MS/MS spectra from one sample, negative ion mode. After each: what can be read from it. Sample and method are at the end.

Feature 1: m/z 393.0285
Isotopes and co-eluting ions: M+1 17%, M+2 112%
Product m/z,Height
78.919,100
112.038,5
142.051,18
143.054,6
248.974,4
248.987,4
Probably not a sample metabolite as such: magnesium adduct ion, MgC13H14O11Na-. (p = 0.50). tR 57 s. Collision energy 30.

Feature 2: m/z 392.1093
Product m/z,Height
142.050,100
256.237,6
Candidate ion formulas, none certain: C17H18N3O8- (78% of fragment height). The spectrum may be mixed. tR 56 s. Collision energy 30.

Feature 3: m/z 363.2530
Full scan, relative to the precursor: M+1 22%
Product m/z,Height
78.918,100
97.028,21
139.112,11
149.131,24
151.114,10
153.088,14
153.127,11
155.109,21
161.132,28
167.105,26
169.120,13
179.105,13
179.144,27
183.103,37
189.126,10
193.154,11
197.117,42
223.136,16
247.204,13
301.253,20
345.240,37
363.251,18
Best ion formula, uncertain: C22H35O4-. (p = 0.86). tR 58 s. Collision energy 30.

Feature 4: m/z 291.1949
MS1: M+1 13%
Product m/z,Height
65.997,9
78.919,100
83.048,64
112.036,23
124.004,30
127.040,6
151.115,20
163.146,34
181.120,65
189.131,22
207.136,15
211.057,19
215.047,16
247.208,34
Best ion formula, uncertain: C18H27O3-. This scan alone may not settle the call. Much of the strong signal is not assigned to this ion. tR 58 s. Collision energy 30.

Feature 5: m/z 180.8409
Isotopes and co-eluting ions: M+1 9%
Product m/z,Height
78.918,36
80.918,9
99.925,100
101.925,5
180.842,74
Likely inorganic or metal-containing ion. (p = 0.80). tR 53 s. Collision energy 30.

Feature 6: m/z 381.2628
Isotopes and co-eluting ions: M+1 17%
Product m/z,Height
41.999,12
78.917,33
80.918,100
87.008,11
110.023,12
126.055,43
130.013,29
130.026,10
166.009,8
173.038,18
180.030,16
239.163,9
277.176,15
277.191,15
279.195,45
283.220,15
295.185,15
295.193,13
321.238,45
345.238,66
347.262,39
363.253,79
Main product ions: 363.253 C22H35O4-, 295.193 C17H27O4-, 279.195 C17H27O3-. Best ion formula, uncertain: C22H37O5-. tR 54 s. Collision energy 30.

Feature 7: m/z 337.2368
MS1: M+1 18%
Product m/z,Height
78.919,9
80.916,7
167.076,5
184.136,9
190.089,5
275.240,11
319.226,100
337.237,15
Likely formula C20H34O4 ([M-H]-, ion C20H33O4-). (p = 0.72). tR 57 s. Collision energy 30.
Structure candidates for C20H34O4 [M-H]-, most likely first: 7-(3-hydroxy-2-oct-2-enyl-5-oxocyclopentyl)heptanoic acid, CCCCCC=CCC1C(O)CC(=O)C1CCCCCCC(=O)O 10%; 11-Deoxy-PGE1, CCCCCC(O)C=CC1CCC(=O)C1CCCCCCC(=O)O 8%; something else 82%

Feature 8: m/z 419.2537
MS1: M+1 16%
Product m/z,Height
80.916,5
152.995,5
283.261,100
Peaks explained: 283.261 C18H35O2-, 152.995 C3H6O5P-. Best ion formula, uncertain: C21H40O6P-. (p = 0.67). tR 58 s. Collision energy 30.
Structure candidates for C21H41O6P [M-H]-, most likely first: CPA(18:0/0:0), CCCCCCCCCCCCCCCCCC(=O)OCC1COP(=O)(O)O1 46%; something else 54%

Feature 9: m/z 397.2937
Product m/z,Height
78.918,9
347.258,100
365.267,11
No confident match or formula. The spectrum may be mixed. tR 54 s. Collision energy 30.

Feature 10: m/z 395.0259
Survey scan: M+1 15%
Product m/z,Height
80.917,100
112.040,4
Likely inorganic or metal-containing ion. (p = 0.80). tR 57 s. Collision energy 30.

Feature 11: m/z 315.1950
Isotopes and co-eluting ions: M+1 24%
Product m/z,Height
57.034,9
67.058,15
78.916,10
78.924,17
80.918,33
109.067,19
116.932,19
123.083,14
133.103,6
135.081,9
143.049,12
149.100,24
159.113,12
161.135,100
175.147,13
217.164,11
Best ion formula, uncertain: C20H27O3-. This scan alone may not settle the call. (p = 0.85). tR 54 s. Collision energy 30.
Structure candidates for C20H28O3 [M-H]-, most likely first: 15-deoxy-PGJ2, CCCCCC=CC=C1C(=O)C=CC1CC=CCCCC(=O)O 6%; 15-deoxy-Delta(12,14)-prostaglandin A2, CCCCCC=CC=C1C=CC(=O)C1CC=CCCCC(=O)O 4%; something else 90%

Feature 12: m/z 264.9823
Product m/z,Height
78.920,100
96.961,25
Likely inorganic or metal-containing ion. (p = 0.80) The spectrum may be mixed. tR 57 s. Collision energy 30.

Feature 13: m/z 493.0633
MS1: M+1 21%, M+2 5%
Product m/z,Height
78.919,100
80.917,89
Likely inorganic or metal-containing ion. (p = 0.80). tR 53 s. Collision energy 30.

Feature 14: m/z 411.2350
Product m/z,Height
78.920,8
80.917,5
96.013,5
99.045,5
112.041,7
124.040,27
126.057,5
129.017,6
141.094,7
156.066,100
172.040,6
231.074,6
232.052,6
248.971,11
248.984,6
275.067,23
Best ion formula, uncertain: C22H35O7-. This scan alone may not settle the call. Much of the strong signal is not assigned to this ion. The spectrum may be mixed. tR 56 s. Collision energy 30.

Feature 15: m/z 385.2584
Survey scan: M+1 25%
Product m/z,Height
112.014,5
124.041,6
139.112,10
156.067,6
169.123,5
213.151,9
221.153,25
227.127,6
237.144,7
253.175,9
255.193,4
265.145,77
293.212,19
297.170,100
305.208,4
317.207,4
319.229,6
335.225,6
Candidate ion formulas, none certain: C22H33N4O2- (92% of fragment height). tR 57 s. Collision energy 30.

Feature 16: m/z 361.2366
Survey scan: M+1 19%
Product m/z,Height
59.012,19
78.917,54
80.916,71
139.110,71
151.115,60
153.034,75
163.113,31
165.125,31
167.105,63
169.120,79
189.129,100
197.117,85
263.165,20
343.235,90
The ion is C22H33O4-. This scan alone may not settle the call. Much of the strong signal is not assigned to this ion. tR 59 s. Collision energy 30.

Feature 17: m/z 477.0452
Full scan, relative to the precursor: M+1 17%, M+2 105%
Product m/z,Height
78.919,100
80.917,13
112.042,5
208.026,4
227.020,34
Likely inorganic or metal-containing ion. This scan alone may not settle the call. (p = 0.68). tR 58 s. Collision energy 30.

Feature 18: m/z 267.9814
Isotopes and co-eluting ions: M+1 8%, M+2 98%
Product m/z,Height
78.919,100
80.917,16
Likely inorganic or metal-containing ion. (p = 0.80). tR 52 s. Collision energy 30.

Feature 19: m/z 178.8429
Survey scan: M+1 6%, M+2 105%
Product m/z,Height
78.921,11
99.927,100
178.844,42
Likely inorganic or metal-containing ion. (p = 0.80). tR 53 s. Collision energy 30.

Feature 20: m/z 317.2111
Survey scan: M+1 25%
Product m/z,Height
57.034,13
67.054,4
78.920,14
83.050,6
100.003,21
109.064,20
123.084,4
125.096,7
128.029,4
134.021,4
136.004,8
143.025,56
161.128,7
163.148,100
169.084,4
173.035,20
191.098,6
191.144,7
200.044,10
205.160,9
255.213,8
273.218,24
Fragment formulas: 163.148 C12H19-, 109.064 C7H9O-, 57.034 C3H5O-. A weak lead: FA 20:5;O, C20H30O3, [M-H]-. tR 53 s. Collision energy 30.

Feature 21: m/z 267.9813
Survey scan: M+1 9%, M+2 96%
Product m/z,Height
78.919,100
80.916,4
Likely inorganic or metal-containing ion. (p = 0.80). tR 58 s. Collision energy 30.

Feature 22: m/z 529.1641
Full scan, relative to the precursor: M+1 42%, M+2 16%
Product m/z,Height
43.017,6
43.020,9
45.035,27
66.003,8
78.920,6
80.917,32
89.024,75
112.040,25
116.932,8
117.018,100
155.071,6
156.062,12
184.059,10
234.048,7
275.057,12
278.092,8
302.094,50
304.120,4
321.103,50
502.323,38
Candidate ion formulas, none certain: C22H29N2O13- (74% of fragment height). Small ions: 89.024 C3H5O3-, 45.035 C2H5O-, 43.020 C2H3O-, 43.017 C2H3O-. tR 58 s. Collision energy 30.

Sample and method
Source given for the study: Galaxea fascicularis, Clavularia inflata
Acquired on: ABI Sciex 6600 TripleTOF
Study design: Two symbiotic corals, the stony coral Galaxea fascicularis and the soft coral Clavularia inflata, were exposed to acute heat stress (33 °C for 72 h) or kept at 27 °C. Whole holobiont metabolomes were compared to identify lineage-specific thermal responses.
This injection: treatment: control (27 °C); method: HILIC, negative mode; material: whole coral holobiont; time: 72 h
Dataset: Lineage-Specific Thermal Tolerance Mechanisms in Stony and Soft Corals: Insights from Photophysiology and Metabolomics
